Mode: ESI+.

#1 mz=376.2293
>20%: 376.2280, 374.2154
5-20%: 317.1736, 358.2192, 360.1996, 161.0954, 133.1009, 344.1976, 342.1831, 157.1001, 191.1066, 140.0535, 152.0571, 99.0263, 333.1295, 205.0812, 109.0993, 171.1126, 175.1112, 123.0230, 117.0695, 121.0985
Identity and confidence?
Mass differences fit H2O to 358.2192. Small ions: 133.1009 C10H13+, 117.0695 C9H9+. tR 172 s.

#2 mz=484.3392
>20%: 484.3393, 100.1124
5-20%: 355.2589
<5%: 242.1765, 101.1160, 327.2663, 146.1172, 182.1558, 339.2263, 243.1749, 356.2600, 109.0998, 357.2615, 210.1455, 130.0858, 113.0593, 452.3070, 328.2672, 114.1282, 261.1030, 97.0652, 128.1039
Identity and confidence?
Small ions: 100.1124 C6H14N+. Tentative formulas, best first: C25H46N3O6+ (77% of fragment height). tR 179 s.

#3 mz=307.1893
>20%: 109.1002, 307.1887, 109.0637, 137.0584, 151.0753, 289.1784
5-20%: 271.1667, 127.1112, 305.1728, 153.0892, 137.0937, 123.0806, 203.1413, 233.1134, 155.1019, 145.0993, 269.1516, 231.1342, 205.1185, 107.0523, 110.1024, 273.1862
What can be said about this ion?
The ion is C18H27O4+. A better scan would help confirm this. Estimated probability 0.94. tR 182 s.
Assigned peaks: 307.1887 = precursor; 289.1784 = C18H25O3+ loss of H2O; 151.0753 = C9H11O2+ loss of C9H16O2; 127.1112 = C8H15O+ loss of C10H12O3; 123.0806 = C8H11O+ loss of C10H16O3; 109.1002 = C8H13+ loss of C10H14O4; 109.0637 = C7H9O+ loss of C11H18O3
Structure candidates for C18H26O4 [M+H]+, most likely first: CC(=O)C=CC=C(C)C(=O)CC12OC1(C)CC(O)CC2(C)C: 11%; CC1(C)CCCC(C)(C(=O)CCc2ccoc2)C1CC(=O)O: 3%; something else: 86%

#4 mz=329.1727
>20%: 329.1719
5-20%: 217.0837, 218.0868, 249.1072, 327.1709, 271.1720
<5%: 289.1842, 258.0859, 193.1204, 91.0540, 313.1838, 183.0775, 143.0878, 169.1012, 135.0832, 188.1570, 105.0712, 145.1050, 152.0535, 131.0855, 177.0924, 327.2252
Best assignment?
Ion formula probably C18H26NaO4+. tR 180 s.

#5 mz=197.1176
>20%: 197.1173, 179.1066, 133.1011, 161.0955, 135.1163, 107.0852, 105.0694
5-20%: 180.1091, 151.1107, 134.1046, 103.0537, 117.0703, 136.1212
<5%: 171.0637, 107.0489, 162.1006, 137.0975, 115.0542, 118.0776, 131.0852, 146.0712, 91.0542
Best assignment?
Likely Loliolide, CC1(C)CC(O)CC2(C)OC(=O)C=C12 (C11H16O3, [M+H]+). Estimated probability 0.82. tR 167 s.
Assigned peaks: 197.1173 = precursor; 179.1066 = C11H15O2+ loss of H2O; 161.0955 = C11H13O+ loss of 2 H2O; 151.1107 = C10H15O+ loss of CH2O2; 135.1163 = C10H15+ loss of CH2O3; 133.1011 = C10H13+ loss of CH2O2 + H2O; 117.0703 = C9H9+ loss of C2H8O3; 115.0542 = C9H7+ loss of C2H10O3; 107.0852 = C8H11+ loss of C3H6O3; 107.0489 = C7H7O+ loss of C4H10O2; 105.0694 = C8H9+ loss of C3H8O3; 103.0537 = C8H7+ loss of C3H10O3
Structure candidates for C11H16O3 [M+H]+, most likely first: Loliolide, CC1(C)CC(O)CC2(C)OC(=O)C=C12: 82%; something else: 18%

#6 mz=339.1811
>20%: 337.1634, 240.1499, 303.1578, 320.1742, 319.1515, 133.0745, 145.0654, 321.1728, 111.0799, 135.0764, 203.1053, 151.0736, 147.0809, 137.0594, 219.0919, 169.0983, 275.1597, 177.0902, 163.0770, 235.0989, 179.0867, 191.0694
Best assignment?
Ion formula probably C18H27O6+. tR 168 s.

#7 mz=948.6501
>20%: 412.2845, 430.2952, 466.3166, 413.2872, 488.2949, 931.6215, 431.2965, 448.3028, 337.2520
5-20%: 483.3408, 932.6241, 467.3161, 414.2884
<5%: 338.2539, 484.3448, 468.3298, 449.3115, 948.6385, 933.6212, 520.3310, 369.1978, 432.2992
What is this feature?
Tentatively glycocholic acid, CC(CCC(=O)NCC(=O)O)C1CCC2C3C(O)CC4CC(O)CCC4(C)C3CC(O)C12C or a related isomer (C26H43NO6, [2M+NH4]+). This ion alone may not settle the call. Estimated probability 0.58. tR 182 s.
Assigned peaks: 932.6241 = C51H86N3O12+ loss of CH4; 931.6215 = C52H87N2O12+ loss of NH3; 483.3408 = C26H47N2O6+; 467.3161 = C30H43O4+; 466.3166 = C26H44NO6+; 430.2952 = C26H40NO4+; 412.2845 = C26H38NO3+; 337.2520 = C24H33O+

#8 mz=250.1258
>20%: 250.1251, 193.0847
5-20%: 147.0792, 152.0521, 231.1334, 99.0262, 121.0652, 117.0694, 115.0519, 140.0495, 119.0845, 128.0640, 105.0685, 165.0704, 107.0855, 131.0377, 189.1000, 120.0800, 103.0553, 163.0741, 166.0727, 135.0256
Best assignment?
Small ions: 121.0652 C8H9O+, 120.0800 C8H10N+, 117.0694 C9H9+, 107.0855 C8H11+. Commonly read as 120.0800 (phenylalanine immonium), though other structures fit. tR 169 s.

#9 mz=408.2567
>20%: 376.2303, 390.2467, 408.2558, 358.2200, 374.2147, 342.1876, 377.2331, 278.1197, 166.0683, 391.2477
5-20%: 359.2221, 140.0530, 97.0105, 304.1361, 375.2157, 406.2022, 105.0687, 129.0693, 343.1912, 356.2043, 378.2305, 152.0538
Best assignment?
Mass differences fit H2O to 390.2467, CH4O to 376.2303. Tentative formulas, best first: C23H38NO3S+ (69% of fragment height). Assuming C23H38NO3S+: fragment formulas: 390.2467 C23H36NO2S+, 376.2303 C22H34NO2S+, 374.2147 C22H32NO2S+, 358.2200 C22H32NOS+, 356.2043 C22H30NOS+, 342.1876 C21H28NOS+, 278.1197 C15H20NO2S+, 166.0683 C9H12NS+, 152.0538 C8H10NS+, 140.0530 C7H10NS+, 129.0693 C10H9+, 105.0687 C8H9+, 97.0105 C5H5S+. tR 183 s.

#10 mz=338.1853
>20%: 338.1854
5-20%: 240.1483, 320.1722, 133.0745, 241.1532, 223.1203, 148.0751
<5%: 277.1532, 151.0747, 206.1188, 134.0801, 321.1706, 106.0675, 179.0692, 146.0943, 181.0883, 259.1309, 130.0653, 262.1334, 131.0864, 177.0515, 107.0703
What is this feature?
Ion formula probably C20H24N3O2+. A better scan would help confirm this. tR 172 s.

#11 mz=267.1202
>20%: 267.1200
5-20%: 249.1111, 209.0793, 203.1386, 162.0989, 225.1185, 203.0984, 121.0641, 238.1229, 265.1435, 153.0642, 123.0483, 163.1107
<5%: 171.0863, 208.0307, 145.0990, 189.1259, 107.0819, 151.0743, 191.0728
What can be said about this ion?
Ion formula probably C12H20NaO5+. tR 175 s.

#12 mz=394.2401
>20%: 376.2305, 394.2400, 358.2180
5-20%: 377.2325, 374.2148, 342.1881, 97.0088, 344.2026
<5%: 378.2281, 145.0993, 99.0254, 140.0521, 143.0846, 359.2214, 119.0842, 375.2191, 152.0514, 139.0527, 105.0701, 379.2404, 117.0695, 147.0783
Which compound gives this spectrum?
Mass differences fit H2O to 376.2305, 2 H2O to 358.2180. tR 172 s.

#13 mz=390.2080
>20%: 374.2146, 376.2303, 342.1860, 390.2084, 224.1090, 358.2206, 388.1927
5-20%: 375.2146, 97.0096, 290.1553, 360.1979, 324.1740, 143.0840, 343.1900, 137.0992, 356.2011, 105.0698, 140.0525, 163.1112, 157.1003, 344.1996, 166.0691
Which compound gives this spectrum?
Mass differences fit CH2O to 360.1979. Small ions: 105.0698 C8H9+. tR 175 s.

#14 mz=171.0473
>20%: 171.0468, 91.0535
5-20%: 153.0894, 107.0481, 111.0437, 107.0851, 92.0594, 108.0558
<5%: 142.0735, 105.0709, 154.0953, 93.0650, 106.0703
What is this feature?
Ion formula probably C8H11O2S+. This spectrum alone may not be enough to confirm it. Estimated probability 0.80. tR 174 s.
Assigned peaks: 171.0468 = precursor; 111.0437 = C6H7O2+ loss of C2H4S; 107.0851 = C8H11+ loss of O2S; 107.0481 = C7H7O+ loss of CH4OS; 91.0535 = C7H7+ loss of CH4O2S
Structure candidates for C8H10O2S [M+H]+, most likely first: methyl p-tolyl sulfone, Cc1ccc(S(C)(=O)=O)cc1: 25%; 1-methyl-2-methylsulfonylbenzene, Cc1ccccc1S(C)(=O)=O: 5%; something else: 70%

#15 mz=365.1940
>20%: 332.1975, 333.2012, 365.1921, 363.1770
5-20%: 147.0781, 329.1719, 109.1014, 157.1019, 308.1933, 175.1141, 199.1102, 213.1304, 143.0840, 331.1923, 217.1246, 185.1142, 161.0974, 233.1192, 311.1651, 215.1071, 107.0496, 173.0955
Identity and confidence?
Ion formula probably C20H29O6+. This spectrum alone may not be enough to confirm it. tR 170 s.

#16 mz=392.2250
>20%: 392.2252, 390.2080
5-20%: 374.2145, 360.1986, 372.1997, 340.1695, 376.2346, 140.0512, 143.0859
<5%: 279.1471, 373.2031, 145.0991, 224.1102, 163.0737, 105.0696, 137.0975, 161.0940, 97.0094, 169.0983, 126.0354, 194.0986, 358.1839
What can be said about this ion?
Mass differences fit H2O to 374.2145, CH4O to 360.1986. Small ions: 143.0859 C11H11+, 105.0696 C8H9+. tR 184 s.

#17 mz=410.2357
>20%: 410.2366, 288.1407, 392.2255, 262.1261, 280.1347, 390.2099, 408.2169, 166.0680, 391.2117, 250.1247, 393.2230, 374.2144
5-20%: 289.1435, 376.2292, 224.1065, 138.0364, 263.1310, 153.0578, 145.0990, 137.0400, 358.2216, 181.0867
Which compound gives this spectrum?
Ion formula probably C22H36NO4S+. A better scan would help confirm this. Estimated probability 0.70. tR 177 s.
Assigned peaks: 410.2366 = precursor; 392.2255 = C22H34NO3S+ loss of H2O; 374.2144 = C22H32NO2S+ loss of 2 H2O; 280.1347 = C15H22NO2S+ loss of C7H14O2; 262.1261 = C15H20NOS+ loss of C7H16O3; 250.1247 = C14H20NOS+ loss of C8H16O3; 224.1065 = C15H14NO+ loss of C7H22O3S; 181.0867 = C10H13O3+; 166.0680 = C9H12NS+; 153.0578 = C5H13O3S+; 138.0364 = C7H8NS+

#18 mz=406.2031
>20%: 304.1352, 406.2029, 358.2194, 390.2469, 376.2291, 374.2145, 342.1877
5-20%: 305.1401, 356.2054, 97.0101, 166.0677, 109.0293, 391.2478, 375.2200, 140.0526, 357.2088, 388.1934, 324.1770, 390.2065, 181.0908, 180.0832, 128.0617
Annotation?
Mass differences fit H2O to 388.1934, CH2O2 + H2O to 342.1877. Small ions: 109.0293 C6H5O2+. tR 182 s.

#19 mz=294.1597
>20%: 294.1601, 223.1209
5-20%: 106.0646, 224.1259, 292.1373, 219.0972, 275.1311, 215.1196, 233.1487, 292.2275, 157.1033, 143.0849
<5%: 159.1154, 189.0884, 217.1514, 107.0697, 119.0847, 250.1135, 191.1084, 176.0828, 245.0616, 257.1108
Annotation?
The ion is C18H20N3O+. A better scan would help confirm this. tR 169 s.

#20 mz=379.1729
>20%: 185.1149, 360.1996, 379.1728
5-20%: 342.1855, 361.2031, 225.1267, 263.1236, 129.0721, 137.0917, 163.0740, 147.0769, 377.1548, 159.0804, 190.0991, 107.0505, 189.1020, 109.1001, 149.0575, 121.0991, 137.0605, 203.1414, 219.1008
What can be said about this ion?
Small ions: 137.0605 C8H9O2+. tR 169 s.

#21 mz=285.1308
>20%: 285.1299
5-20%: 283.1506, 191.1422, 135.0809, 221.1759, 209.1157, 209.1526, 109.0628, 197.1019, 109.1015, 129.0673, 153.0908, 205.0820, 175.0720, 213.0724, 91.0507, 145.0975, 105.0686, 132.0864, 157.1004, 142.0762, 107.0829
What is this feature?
Small ions: 157.1004 C12H13+, 135.0809 C9H11O+, 109.1015 C8H13+. tR 177 s.

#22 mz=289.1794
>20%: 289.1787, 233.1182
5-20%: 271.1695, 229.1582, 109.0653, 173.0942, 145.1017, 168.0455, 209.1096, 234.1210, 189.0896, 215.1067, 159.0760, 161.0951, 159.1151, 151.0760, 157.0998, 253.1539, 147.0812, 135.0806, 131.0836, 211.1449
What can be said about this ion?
The ion is C18H25O3+. tR 174 s.

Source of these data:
Sample origin: Cyanobacteria
MS platform: maXis
Title: Cyanobacteria Plate 32 33 34
